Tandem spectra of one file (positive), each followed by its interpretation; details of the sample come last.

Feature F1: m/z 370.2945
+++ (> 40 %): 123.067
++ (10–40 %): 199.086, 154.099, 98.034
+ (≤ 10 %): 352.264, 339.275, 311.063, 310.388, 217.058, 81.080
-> Candidate ion formulas, none certain: C21H40NO4+ 0.51. Retention time: 1122 s.

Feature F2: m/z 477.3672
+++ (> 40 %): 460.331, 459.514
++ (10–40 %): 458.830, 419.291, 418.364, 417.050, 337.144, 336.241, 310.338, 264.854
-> Best ion formula, uncertain: C28H49N2O4+. This scan alone may not settle the call. Retention time: 1169 s.

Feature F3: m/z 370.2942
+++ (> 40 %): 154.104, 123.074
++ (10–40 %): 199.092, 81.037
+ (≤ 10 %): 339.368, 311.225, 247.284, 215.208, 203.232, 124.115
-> Best ion formula, uncertain: C21H40NO4+. This scan alone may not settle the call. Much of the strong signal is not assigned to this ion. Retention time: 1228 s.

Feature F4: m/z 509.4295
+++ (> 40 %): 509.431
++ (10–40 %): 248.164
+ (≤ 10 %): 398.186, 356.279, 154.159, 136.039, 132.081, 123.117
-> Candidate ion formulas, none certain: C30H57N2O4+ 0.56. If right, neutral C30H56N2O4, [M+H]+. Under C30H57N2O4+: main product ions: 356.279 C20H38NO4+, 248.164 C15H22NO2+, 154.159 C10H20N+, 136.039 C7H6NO2+, 132.081 C9H10N+, 123.117 C9H15+. Retention time: 1331 s.

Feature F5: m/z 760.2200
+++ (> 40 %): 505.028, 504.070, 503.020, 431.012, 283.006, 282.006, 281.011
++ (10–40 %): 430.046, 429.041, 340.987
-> Likely siloxane background ion. This scan alone may not settle the call. Retention time: 1348 s.

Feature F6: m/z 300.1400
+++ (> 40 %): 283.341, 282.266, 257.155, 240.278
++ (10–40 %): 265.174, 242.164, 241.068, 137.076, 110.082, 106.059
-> Neutral losses: C3H9N to 241.068. Retention time: 1354 s.

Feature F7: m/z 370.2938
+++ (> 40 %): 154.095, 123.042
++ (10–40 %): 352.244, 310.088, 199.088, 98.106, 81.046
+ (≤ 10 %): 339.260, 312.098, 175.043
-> Best ion formula, uncertain: C21H40NO4+. Much of the strong signal is not assigned to this ion. Retention time: 1365 s.

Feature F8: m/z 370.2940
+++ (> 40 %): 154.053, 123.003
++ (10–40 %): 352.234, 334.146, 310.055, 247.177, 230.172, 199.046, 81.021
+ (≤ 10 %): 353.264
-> Best ion formula, uncertain: C21H40NO4+. This spectrum alone may not be enough to confirm it. Much of the strong signal is not assigned to this ion. Retention time: 1570 s.

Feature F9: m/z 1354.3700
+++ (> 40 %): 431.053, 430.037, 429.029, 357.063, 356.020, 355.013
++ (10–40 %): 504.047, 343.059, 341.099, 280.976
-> Likely siloxane background ion. This scan alone may not settle the call. Retention time: 1575 s.

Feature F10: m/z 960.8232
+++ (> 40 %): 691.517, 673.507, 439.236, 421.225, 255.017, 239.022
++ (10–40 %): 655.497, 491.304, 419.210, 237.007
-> Not annotated. Retention time: 1612 s.

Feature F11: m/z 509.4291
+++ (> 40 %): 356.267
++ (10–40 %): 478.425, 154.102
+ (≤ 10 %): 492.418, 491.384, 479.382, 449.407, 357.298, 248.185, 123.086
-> Candidate ion formulas, none certain: C30H57N2O4+ 0.18. Retention time: 1682 s.

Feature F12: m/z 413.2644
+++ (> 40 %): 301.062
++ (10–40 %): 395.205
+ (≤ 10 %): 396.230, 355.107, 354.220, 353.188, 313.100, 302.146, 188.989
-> Best ion formula, uncertain: C24H38NaO4+. This ion alone may not settle the call. Retention time: 1787 s.

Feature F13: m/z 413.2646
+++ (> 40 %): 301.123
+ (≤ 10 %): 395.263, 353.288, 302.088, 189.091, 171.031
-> Best ion formula, uncertain: C24H38NaO4+. This ion alone may not settle the call. Retention time: 1824 s.

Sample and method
MS platform: LTQ Velos ETD
Method: LC-MS/MS lipidomics, positive mode
Run type: blank
Dataset: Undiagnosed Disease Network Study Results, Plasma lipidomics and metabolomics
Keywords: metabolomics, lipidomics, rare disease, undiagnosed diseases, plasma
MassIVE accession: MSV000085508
